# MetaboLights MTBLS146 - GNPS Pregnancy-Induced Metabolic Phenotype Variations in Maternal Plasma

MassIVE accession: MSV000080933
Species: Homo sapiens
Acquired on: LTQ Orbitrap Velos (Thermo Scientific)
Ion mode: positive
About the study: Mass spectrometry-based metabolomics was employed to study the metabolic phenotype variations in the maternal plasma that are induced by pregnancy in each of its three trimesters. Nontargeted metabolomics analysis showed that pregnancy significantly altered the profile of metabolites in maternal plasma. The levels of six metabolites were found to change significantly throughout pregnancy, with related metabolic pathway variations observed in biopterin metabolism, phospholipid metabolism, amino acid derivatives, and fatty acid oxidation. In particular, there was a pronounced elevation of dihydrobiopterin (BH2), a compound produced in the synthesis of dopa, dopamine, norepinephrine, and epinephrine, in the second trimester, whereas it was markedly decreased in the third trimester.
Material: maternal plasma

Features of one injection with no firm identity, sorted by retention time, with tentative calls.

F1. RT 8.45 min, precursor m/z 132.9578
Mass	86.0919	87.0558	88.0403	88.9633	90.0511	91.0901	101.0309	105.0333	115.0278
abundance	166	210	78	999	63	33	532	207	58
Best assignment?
Reads as inorganic or metal-containing ion. A better scan would help confirm this. Estimated probability 0.66.

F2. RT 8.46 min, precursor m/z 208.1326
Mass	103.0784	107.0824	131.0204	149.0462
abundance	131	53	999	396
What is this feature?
Reads as siloxane background ion. Estimated probability 0.95.

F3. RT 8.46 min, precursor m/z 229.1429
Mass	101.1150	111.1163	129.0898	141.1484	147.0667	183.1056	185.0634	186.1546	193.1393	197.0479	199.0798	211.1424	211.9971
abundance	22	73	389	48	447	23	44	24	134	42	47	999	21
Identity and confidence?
Best ion formula, uncertain: C12H21O4+. A better scan would help confirm this. Much of the strong signal is not assigned to this ion.

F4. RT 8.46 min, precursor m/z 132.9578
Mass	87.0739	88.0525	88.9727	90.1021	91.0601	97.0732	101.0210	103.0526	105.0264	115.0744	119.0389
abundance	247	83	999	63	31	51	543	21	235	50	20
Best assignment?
Reads as inorganic or metal-containing ion. A better scan would help confirm this. Estimated probability 0.69.

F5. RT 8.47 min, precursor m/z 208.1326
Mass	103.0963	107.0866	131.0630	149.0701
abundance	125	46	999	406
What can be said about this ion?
Best ion formula, uncertain: C12H18NO2+. A better scan would help confirm this. Much of the strong signal is not assigned to this ion.

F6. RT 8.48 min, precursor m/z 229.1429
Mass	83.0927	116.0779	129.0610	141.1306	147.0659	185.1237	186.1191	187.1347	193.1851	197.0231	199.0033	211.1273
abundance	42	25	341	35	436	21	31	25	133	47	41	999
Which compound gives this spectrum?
Best ion formula, uncertain: C12H21O4+. A better scan would help confirm this. Much of the strong signal is not assigned to this ion.

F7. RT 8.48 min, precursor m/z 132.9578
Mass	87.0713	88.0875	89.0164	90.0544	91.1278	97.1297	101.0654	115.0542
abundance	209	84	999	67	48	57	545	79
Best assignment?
Reads as inorganic or metal-containing ion. A better scan would help confirm this. Estimated probability 0.68.

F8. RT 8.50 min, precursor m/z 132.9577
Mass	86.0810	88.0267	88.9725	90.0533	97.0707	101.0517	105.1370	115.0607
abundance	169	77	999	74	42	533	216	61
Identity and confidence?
Reads as inorganic or metal-containing ion. A better scan would help confirm this. Estimated probability 0.70.

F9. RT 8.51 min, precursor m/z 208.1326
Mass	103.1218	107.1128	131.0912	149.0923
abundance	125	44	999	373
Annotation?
Best ion formula, uncertain: C12H18NO2+. A better scan would help confirm this. Much of the strong signal is not assigned to this ion.

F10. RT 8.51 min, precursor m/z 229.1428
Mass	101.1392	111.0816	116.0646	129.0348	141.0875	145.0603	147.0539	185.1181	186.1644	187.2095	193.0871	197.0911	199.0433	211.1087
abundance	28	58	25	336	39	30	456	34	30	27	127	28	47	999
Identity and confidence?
Best ion formula, uncertain: C12H21O4+. A better scan would help confirm this. Much of the strong signal is not assigned to this ion.

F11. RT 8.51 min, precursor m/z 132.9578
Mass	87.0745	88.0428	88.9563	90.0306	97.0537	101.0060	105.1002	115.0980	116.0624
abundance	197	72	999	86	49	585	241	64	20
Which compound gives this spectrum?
Reads as inorganic or metal-containing ion. A better scan would help confirm this. Estimated probability 0.68.

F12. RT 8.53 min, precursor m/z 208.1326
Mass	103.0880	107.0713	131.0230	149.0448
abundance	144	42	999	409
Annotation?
Reads as siloxane background ion. Estimated probability 0.95.

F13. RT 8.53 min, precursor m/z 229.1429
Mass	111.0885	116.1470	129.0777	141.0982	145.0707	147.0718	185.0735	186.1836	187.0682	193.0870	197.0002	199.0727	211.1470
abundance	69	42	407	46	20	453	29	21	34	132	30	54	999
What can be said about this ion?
Best ion formula, uncertain: C12H21O4+. A better scan would help confirm this. Much of the strong signal is not assigned to this ion.

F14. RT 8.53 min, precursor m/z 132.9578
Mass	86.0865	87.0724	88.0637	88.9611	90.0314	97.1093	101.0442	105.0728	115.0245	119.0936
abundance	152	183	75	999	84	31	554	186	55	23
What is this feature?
Reads as inorganic or metal-containing ion. A better scan would help confirm this. Estimated probability 0.66.

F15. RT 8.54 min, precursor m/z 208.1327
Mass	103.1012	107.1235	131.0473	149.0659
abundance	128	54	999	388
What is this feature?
Best ion formula, uncertain: C12H18NO2+. A better scan would help confirm this. Much of the strong signal is not assigned to this ion.

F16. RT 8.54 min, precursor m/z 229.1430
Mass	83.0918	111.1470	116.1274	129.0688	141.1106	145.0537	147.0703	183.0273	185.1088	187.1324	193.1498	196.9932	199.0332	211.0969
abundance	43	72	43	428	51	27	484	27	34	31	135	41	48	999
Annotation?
Best ion formula, uncertain: C12H21O4+. A better scan would help confirm this. Much of the strong signal is not assigned to this ion.

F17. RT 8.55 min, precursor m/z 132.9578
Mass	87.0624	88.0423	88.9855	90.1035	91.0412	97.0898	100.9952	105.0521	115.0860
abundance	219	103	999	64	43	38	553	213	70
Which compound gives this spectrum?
Reads as inorganic or metal-containing ion. A better scan would help confirm this. Estimated probability 0.71.

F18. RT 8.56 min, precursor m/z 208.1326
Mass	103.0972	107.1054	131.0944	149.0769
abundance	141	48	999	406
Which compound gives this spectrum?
Best ion formula, uncertain: C12H18NO2+. A better scan would help confirm this. Estimated probability 0.86.

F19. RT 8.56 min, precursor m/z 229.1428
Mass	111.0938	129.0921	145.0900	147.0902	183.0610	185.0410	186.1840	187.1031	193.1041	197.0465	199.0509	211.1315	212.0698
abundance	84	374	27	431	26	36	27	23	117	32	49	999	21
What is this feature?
Best ion formula, uncertain: C12H21O4+. Estimated probability 0.57.
Assigned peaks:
  129.0921 = C7H13O2+ (loss of C5H8O2)
  211.1315 = C12H19O3+ (loss of H2O)

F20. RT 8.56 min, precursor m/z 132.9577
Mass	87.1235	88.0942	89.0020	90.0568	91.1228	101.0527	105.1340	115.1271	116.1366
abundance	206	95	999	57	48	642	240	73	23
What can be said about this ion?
Reads as inorganic or metal-containing ion. A better scan would help confirm this. Estimated probability 0.66.

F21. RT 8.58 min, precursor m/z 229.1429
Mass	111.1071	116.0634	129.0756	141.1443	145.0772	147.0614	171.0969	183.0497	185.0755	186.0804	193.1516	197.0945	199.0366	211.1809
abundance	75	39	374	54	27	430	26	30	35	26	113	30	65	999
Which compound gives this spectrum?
Best ion formula, uncertain: C12H21O4+. A better scan would help confirm this. Much of the strong signal is not assigned to this ion.

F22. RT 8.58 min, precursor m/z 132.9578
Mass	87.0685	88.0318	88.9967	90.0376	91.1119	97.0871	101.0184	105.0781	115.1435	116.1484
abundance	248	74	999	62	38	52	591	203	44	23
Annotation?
Reads as inorganic or metal-containing ion. A better scan would help confirm this. Estimated probability 0.68.

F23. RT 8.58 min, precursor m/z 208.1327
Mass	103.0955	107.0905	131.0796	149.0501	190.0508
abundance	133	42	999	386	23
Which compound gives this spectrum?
Best ion formula, uncertain: C12H18NO2+. A better scan would help confirm this. Much of the strong signal is not assigned to this ion.

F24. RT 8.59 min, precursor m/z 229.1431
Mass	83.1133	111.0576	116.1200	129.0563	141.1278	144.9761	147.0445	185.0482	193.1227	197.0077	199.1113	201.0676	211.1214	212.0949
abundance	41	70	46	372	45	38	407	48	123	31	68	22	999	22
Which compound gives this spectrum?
Best ion formula, uncertain: C12H21O4+. A better scan would help confirm this. Much of the strong signal is not assigned to this ion.

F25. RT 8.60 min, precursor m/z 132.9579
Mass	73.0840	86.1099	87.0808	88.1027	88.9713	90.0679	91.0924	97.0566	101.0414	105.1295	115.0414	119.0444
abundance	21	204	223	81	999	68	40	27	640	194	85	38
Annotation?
Reads as inorganic or metal-containing ion. A better scan would help confirm this. Estimated probability 0.71.

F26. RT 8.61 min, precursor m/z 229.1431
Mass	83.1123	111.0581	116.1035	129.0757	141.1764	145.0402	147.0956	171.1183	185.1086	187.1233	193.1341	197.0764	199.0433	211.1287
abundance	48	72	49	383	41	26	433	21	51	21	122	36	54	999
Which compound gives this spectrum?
Best ion formula, uncertain: C12H21O4+. A better scan would help confirm this.

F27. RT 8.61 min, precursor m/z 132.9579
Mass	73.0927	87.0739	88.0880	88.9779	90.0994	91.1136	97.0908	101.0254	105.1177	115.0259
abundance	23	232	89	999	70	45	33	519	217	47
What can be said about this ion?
Reads as inorganic or metal-containing ion. A better scan would help confirm this. Estimated probability 0.62.

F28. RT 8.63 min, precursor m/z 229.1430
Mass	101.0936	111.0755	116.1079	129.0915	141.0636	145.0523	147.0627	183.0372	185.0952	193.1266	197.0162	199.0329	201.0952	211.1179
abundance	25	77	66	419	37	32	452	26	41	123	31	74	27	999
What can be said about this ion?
Best ion formula, uncertain: C12H21O4+. A better scan would help confirm this. Much of the strong signal is not assigned to this ion.

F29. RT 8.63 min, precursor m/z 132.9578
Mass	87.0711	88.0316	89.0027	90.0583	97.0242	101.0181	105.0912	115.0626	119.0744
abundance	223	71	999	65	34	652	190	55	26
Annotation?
Reads as inorganic or metal-containing ion. A better scan would help confirm this. Estimated probability 0.60.
